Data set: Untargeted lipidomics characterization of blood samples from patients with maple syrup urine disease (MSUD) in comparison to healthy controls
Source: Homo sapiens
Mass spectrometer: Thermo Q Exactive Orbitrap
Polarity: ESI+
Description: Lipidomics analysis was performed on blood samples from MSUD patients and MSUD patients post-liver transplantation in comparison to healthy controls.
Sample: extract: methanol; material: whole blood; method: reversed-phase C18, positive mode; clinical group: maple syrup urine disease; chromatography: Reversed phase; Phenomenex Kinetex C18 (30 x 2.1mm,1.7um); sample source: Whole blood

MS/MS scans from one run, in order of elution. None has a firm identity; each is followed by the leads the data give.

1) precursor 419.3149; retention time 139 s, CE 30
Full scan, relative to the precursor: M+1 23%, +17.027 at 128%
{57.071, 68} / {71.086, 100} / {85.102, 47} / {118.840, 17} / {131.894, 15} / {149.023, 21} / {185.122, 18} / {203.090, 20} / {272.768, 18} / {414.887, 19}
Ion C26H43O4+, likely [M+H]+ of C26H42O4; structure open. Likely class: Benzene and substituted derivatives.
Assigned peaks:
- 57.071 C4H9+
- 71.086 C5H11+
- 85.102 C6H13+
- 149.023 C8H5O3+
Structure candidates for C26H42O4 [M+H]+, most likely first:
- Diisononyl phthalate, CC(C)CCCCCCOC(=O)c1ccccc1C(=O)OCCCCCCC(C)C (0.30)
- Bis(3,5,5-trimethylhexyl) phthalate, CC(CCOC(=O)c1ccccc1C(=O)OCCC(C)CC(C)(C)C)CC(C)(C)C (0.08)
- Maxacalcitol, C=C1C(=CC=C2CCCC3(C)C2CCC3C(C)OCCC(C)(C)O)CC(O)CC1O (0.06)
- bis(2,4-dimethylheptyl) benzene-1,2-dicarboxylate, CCCC(C)CC(C)COC(=O)c1ccccc1C(=O)OCC(C)CC(C)CCC (0.04)
- CC(C)CCCCCCCOC(=O)c1ccccc1C(=O)OCCCCCC(C)C (0.03)
- not listed (0.49)

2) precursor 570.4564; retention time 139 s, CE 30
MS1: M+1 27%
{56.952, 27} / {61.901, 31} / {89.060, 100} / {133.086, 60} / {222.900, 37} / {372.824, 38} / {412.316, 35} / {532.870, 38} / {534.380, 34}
Ion formula probably C29H64NO9+. Some main peaks are unassigned, so the spectrum may be mixed.

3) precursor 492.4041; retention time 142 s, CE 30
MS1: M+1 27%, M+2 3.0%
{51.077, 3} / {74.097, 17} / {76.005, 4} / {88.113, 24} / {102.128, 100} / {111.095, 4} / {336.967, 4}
Ion formula probably C30H54NO4+.

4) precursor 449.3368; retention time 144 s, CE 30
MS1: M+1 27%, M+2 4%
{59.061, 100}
Formula candidates: C26H45N2O4+ (score 0.40, explains 40%).

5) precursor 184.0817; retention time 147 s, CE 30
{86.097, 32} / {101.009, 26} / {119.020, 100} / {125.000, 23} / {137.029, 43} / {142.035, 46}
Mass differences fit C3H6 to 142.035.

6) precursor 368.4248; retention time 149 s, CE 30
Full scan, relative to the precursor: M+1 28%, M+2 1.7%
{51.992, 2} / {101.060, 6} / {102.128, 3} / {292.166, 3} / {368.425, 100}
Ion formula probably C25H54N+.

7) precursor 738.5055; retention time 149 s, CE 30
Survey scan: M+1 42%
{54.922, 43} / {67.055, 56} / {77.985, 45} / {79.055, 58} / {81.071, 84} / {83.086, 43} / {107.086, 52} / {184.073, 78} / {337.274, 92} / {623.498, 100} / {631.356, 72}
Ion formula probably C41H73NO8P+. Likely class: Glycerophospholipids.
Assigned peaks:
- 67.055 C5H7+
- 79.055 C6H7+
- 81.071 C6H9+
- 83.086 C6H11+
- 107.086 C8H11+
- 184.073 C9H12O4+•
- 337.274 C21H37O3+

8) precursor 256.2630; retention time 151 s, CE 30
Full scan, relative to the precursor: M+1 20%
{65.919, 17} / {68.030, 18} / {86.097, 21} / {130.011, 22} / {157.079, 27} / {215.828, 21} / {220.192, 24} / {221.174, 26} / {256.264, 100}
Ion formula probably C16H34NO+.

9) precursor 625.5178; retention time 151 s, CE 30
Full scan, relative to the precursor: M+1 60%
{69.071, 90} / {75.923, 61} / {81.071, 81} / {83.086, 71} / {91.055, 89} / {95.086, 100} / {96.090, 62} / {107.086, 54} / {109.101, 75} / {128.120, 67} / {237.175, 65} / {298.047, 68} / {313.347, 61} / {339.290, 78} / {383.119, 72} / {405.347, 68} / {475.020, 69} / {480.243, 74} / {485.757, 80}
Ion formula probably C41H69O4+.
Assigned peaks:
- 69.071 C5H9+
- 81.071 C6H9+
- 83.086 C6H11+
- 91.055 C7H7+
- 95.086 C7H11+
- 107.086 C8H11+
- 109.101 C8H13+
- 313.347 C21H45O+
- 339.290 C21H39O3+
Structure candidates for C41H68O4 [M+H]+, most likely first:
- CC(C)=CCCC(C)=CCOC(OCC=C(C)CCC=C(C)C)(OCC=C(C)CCC=C(C)C)OCC=C(C)CCC=C(C)C (0.06)
- not listed (0.94)

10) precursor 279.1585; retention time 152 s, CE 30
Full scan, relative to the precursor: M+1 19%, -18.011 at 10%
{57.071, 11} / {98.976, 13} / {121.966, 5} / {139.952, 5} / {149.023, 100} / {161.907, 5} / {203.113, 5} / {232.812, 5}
Ion C16H23O4+, likely [M+H]+ of C16H22O4; structure open. Likely class: Benzene and substituted derivatives.
Assigned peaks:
- 57.071 C4H9+
- 149.023 C8H5O3+
Structure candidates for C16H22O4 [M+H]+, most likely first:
- MEHP, CCCCC(CC)COC(=O)c1ccccc1C(=O)O (0.30)
- Dibutyl phthalate, CCCCOC(=O)c1ccccc1C(=O)OCCCC (0.08)
- Octyl hydrogen phthalate, CCCCCCCCOC(=O)c1ccccc1C(=O)O (0.06)
- Diisobutyl phthalate, CC(C)COC(=O)c1ccccc1C(=O)OCC(C)C (0.04)
- not listed (0.52)

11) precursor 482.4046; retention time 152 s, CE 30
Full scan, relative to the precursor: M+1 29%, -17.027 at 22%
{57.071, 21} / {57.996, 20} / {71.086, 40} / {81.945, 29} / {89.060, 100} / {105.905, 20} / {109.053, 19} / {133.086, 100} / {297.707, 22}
Tentatively CCCCCCCCCCCCCOCCOCCOCCOCCOCCOCCO or a related isomer (C25H52O7, [M+NH4]+).
Assigned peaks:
- 57.071 C4H9+
- 71.086 C5H11+
Structure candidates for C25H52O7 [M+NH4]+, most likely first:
- CCCCCCCCCCCCCOCCOCCOCCOCCOCCOCCO (0.29)
- CC(C)CCCCCCCCCCOCCOCCOCCOCCOCCOCCO (0.04)
- not listed (0.67)

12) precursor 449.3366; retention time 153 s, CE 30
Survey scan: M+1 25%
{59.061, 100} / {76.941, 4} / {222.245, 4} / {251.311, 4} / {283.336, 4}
Ion formula probably C26H45N2O4+.
Assigned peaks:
- 59.061 C2H7N2+

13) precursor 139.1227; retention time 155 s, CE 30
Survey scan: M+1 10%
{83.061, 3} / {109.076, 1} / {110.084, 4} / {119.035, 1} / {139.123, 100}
Ion C8H15N2+, likely [M+H]+ of C8H14N2; structure open.
Assigned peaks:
- 83.061 C4H7N2+ loss of C4H8
- 109.076 C6H9N2+ loss of C2H6
- 139.123 C8H15N2+ precursor

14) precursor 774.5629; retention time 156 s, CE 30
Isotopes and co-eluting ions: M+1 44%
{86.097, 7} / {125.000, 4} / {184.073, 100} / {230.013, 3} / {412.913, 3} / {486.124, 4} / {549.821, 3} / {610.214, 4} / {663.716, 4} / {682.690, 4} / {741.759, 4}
Ion C42H81NO9P+, likely [M+H]+ of C42H80NO9P; structure open. A better scan would help confirm this.
Assigned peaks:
- 86.097 C5H12N+
- 184.073 C5H15NO4P+

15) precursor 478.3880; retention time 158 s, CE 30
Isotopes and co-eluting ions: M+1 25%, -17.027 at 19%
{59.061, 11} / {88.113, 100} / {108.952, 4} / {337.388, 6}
Ion formula probably C29H52NO4+. Likely class: Steroids and steroid derivatives.
Assigned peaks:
- 88.113 C5H14N+

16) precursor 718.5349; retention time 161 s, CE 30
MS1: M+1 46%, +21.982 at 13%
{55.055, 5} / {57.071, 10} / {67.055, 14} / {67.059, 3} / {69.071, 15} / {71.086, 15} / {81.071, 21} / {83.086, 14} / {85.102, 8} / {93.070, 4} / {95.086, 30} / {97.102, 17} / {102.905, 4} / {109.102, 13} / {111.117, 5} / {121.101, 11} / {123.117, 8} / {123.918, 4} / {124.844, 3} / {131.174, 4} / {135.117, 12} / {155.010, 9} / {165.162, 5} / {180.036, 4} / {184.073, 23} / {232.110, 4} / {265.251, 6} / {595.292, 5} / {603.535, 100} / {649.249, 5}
Ion formula C39H77NO8P+; adduct and structure open.
Assigned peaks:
- 55.055 C4H7+
- 57.071 C4H9+
- 67.055 C5H7+
- 69.071 C5H9+
- 71.086 C5H11+
- 81.071 C6H9+
- 83.086 C6H11+
- 85.102 C6H13+
- 95.086 C7H11+
- 97.102 C7H13+
- 109.102 C8H13+
- 111.117 C8H15+
- 121.101 C9H13+
- 123.117 C9H15+
- 135.117 C10H15+
- 155.010 C3H8O5P+
- 232.110 C10H19NO3P+
